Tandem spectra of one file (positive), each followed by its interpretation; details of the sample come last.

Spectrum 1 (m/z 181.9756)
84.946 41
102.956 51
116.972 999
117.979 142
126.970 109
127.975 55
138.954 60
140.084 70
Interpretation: Likely inorganic or metal-containing ion. (p = 0.80). RT 11.1 min.

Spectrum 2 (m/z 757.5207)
81.034 9 C5H5O+
99.081 13 C6H11O+
117.091 34 C6H13O2+
157.103 27 C12H13+
175.133 34 C9H19O3+
184.075 59
186.125 13 C11H17NNa+
233.175 19
313.201 11
331.206 13
337.105 16
371.239 14
389.252 42
429.284 11
447.293 32
505.335 28
563.376 26
564.379 13
621.421 29
679.456 24
737.495 19
757.521 999 C42H75N2NaO6P+ precursor
Interpretation: Best ion formula, uncertain: C42H75N2NaO6P+. Another ion of the same compound would help confirm this. (p = 0.85). RT 9.4 min.

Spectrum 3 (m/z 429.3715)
81.071 88 C6H9+
93.073 58
95.087 67 C7H11+
107.086 82 C8H11+
109.100 61 C8H13+
121.104 71
125.061 112 C7H9O2+
135.114 107
147.120 65
149.097 61 C10H13O+
159.118 149 C12H15+
173.133 65 C13H17+
175.111 209 C12H15O+
177.129 57 C12H17O+
213.160 75
271.210 91
313.290 61 C23H37+
393.350 114 C29H45+ loss of 2 H2O
411.361 259 C29H47O+ loss of H2O
412.365 138
427.351 54
429.374 999 C29H49O2+ precursor
Interpretation: Ion C29H49O2+, likely [M+H]+ of C29H48O2; structure open. Likely class: Steroids and steroid derivatives. (p = 0.85). RT 9.4 min.
Possible structures for C29H48O2 [M+H]+ (probability): CCC(CCC(C)C1CCC2C3C(=O)C=C4CC(O)CCC4(C)C3CCC12C)C(C)C (0.23) | 6alpha-hydroxystigmast-4-en-3-one, CCC(CCC(C)C1CCC2C3CC(O)C4=CC(=O)CCC4(C)C3CCC12C)C(C)C (0.10) | CCC(CCC(C)C1CCC2C3C(C=O)=C4CC(O)CCC4(C)C3CCC12C)C(C)C (0.05) | other (0.62)

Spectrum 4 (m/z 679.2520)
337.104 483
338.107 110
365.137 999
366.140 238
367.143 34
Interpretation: Formula candidates: C40H39O10+, score 0.12. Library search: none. RT 9.7 min.

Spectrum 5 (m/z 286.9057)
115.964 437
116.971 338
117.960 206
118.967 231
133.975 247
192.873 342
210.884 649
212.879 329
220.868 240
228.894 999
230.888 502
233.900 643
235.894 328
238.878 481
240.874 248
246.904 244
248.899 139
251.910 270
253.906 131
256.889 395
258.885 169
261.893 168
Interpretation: Likely inorganic or metal-containing ion. (p = 0.80). RT 10.9 min.

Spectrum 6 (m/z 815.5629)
117.091 41 C6H13O2+
157.104 22
157.121 18 C9H17O2+
175.133 28 C9H19O3+
186.124 29
215.147 17
233.174 14 C12H25O4+
313.198 12
337.104 20
371.237 12
389.252 41
390.254 12
447.293 36
505.335 52
563.375 31
564.379 13
621.415 48
679.462 29
680.465 12
737.500 24
795.539 14
815.563 999 C46H81NaO8P+ precursor
Interpretation: Best ion formula, uncertain: C46H81NaO8P+. Another ion of the same compound would help confirm this. (p = 0.59). RT 9.9 min.

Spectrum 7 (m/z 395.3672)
81.071 275 C6H9+
95.086 318 C7H11+
97.103 149 C7H13+
105.070 224 C8H9+
107.085 211 C8H11+
109.100 328 C8H13+
117.071 145 C9H9+
119.087 228 C9H11+
131.085 314 C10H11+
133.102 533 C10H13+
145.101 966 C11H13+
147.117 800 C11H15+
157.102 242 C12H13+
159.117 999 C12H15+
160.122 186
161.131 163 C12H17+
173.132 392 C13H17+
199.147 202 C15H19+
213.164 175 C16H21+
255.213 148 C19H27+
337.106 162
395.366 968 C29H47+ precursor
Interpretation: Ion C29H47+, likely [M+H-2H2O]+ of C29H50O2; structure open. Likely class: Steroids and steroid derivatives. (p = 0.90). RT 9.3 min.

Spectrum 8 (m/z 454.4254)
85.102 67 C6H13+
121.102 70 C9H13+
138.128 785 C9H16N+
139.132 53
140.065 64
149.060 154
166.123 255 C10H16NO+
184.132 722 C10H18NO2+
185.137 77
268.297 178
269.302 97
270.315 999 C18H40N+
271.320 217
337.098 62
408.419 313 C27H54NO+ loss of CH2O2
409.425 89
410.423 80
436.419 200 C28H54NO2+ loss of H2O
437.418 82
452.525 63
Interpretation: [M+H]+ of C28H55NO3; a weak lead is 10-(octadecylamino)-10-oxodecanoic acid, CCCCCCCCCCCCCCCCCCNC(=O)CCCCCCCCC(=O)O or something close to it. Likely class: Fatty Acyls. (p = 0.68). RT 9.2 min.
Possible structures for C28H55NO3 [M+H]+ (probability): 10-(octadecylamino)-10-oxodecanoic acid, CCCCCCCCCCCCCCCCCCNC(=O)CCCCCCCCC(=O)O (0.68) | other (0.32)

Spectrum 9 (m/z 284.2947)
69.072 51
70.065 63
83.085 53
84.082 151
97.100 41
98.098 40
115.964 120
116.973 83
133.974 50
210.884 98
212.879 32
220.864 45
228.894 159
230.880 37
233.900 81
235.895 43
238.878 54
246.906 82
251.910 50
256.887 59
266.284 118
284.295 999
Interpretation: Ion C18H38NO+, likely [M+H]+ of C18H37NO; structure open. RT 9.3 min.

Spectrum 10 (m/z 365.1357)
105.035 55 C7H5O+
163.075 27
243.100 132
244.101 26
363.215 37
365.135 999 C20H22NaO5+ precursor
Interpretation: The ion is C20H22NaO5+. This scan alone may not settle the call. (p = 0.92). RT 10.8 min.

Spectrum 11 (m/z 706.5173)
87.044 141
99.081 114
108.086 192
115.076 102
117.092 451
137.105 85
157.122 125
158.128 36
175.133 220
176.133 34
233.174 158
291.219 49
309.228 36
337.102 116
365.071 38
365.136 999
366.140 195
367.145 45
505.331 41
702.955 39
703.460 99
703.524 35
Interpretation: Best ion formula, uncertain: C41H73NO6P+. Another ion of the same compound would help confirm this. RT 9.2 min.

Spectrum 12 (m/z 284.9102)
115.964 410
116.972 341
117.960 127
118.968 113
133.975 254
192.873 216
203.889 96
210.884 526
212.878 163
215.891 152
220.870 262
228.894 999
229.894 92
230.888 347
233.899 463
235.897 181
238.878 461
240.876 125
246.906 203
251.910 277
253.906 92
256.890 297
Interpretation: Likely inorganic or metal-containing ion. (p = 0.80). RT 11.2 min.

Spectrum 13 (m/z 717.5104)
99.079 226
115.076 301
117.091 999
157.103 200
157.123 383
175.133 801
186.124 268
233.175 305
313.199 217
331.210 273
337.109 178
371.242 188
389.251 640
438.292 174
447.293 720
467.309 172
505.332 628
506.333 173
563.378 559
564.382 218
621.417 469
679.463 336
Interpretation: Formula candidates: C39H74O9P+, score 0.26; C46H69O6+, score 0.16. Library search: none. RT 9.2 min.

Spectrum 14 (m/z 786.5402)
87.046 13 C4H7O2+
99.082 12 C6H11O+
115.077 12 C6H11O2+
117.091 33 C6H13O2+
157.105 16
157.121 18 C9H17O2+
175.132 23 C9H19O3+
184.074 24
186.123 25
215.146 11
233.175 19 C12H25O4+
331.206 11
337.102 14
371.244 10
389.250 41
447.293 45
505.335 42
563.375 25
621.418 28
679.457 23
737.501 23
786.541 999 C44H78NNaO7P+ precursor
Interpretation: Likely the lipid PC O-36:6 (C44H78NO7P, [M+Na]+). Another ion of the same compound would help confirm this. (p = 0.75). RT 9.6 min.

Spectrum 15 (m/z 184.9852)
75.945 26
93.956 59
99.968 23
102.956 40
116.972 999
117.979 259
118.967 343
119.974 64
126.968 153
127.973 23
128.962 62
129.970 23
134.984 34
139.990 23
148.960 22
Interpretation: Likely inorganic or metal-containing ion. (p = 0.80). RT 10.9 min.

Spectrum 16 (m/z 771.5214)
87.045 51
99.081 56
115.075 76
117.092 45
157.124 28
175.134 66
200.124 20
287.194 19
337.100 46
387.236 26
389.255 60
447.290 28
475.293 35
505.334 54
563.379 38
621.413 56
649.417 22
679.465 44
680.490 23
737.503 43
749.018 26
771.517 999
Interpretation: Low-mass fragments fit 157.124 C9H17O2+, 87.045 C4H7O2+. Formula: undetermined. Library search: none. RT 9.7 min.

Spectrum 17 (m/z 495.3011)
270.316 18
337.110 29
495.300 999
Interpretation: The ion is C29H45NaO3P+. Another ion of the same compound would help confirm this. RT 9.3 min.

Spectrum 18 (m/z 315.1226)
105.033 446 C7H5O+
149.060 999 C9H9O2+
150.063 133
151.067 23
313.333 35
Interpretation: Likely Diethylene glycol dibenzoate, O=C(OCCOCCOC(=O)c1ccccc1)c1ccccc1 or a close isomer (C18H18O5, [M+H]+). (p = 0.89). RT 9.1 min.
Possible structures for C18H18O5 [M+H]+ (probability): Diethylene glycol dibenzoate, O=C(OCCOCCOC(=O)c1ccccc1)c1ccccc1 (0.42) | other (0.58)

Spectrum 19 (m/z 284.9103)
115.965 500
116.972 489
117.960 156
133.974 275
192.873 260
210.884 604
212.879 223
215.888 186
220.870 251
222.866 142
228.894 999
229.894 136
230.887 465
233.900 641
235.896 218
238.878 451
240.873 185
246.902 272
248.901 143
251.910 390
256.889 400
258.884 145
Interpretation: Likely inorganic or metal-containing ion. (p = 0.80). RT 10.6 min.

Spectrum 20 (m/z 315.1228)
105.034 343 C7H5O+
149.059 999 C9H9O2+
150.063 131
Interpretation: Likely Diethylene glycol dibenzoate, O=C(OCCOCCOC(=O)c1ccccc1)c1ccccc1 or a close isomer (C18H18O5, [M+H]+). (p = 0.89). RT 10.4 min.
Possible structures for C18H18O5 [M+H]+ (probability): Diethylene glycol dibenzoate, O=C(OCCOCCOC(=O)c1ccccc1)c1ccccc1 (0.42) | other (0.58)

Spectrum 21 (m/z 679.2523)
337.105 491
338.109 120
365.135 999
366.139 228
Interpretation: Formula candidates: C40H39O10+, score 0.20. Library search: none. RT 10.8 min.

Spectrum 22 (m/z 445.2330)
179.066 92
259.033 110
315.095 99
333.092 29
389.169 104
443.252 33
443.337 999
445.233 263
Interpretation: The ion is C20H39NaO7P+. Another ion of the same compound would help confirm this. Some main peaks are unassigned, so the spectrum may be mixed. RT 10.9 min.

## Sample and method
Organism or sample type: Homo sapiens
MS platform: maXis
Preparation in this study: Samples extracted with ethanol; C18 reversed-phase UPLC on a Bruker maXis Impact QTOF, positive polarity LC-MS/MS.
Material: oral cavity swab
Clinical group: healthy late preterm infant
Method: C18 RP-UPLC maXis Impact positive mode
Keywords: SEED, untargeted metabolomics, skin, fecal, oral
